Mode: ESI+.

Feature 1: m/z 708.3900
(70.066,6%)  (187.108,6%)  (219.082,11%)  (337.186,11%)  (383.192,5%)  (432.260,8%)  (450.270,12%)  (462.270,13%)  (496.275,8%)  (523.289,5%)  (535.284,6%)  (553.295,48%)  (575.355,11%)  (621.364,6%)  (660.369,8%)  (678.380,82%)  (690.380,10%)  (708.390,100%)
Mass differences fit H2O to 690.380. Fragments with one fitting formula: 70.066 C4H8N+. No formula scored well. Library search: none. Eluted at 135 s.

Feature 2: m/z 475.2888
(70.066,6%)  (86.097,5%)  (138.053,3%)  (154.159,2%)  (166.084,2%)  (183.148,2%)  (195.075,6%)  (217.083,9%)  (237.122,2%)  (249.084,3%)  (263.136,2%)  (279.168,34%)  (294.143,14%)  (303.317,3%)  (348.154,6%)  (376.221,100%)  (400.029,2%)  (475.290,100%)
Ion C23H40N4NaO5+, likely [M+Na]+ of C23H40N4O5; structure open. Eluted at 136 s.

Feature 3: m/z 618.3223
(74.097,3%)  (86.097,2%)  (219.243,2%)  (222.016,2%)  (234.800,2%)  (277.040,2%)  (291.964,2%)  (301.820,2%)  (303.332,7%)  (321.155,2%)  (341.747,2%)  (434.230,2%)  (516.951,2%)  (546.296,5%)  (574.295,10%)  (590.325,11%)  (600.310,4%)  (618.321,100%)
Best ion formula, uncertain: C27H45N7NaO8+. Another ion of the same compound would help confirm this. Eluted at 139 s.

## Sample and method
Source: Staphylococcus
Instrument: Q Exactive HF
Preparation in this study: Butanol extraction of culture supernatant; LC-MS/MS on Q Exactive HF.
Sample: medium: BHI
Project: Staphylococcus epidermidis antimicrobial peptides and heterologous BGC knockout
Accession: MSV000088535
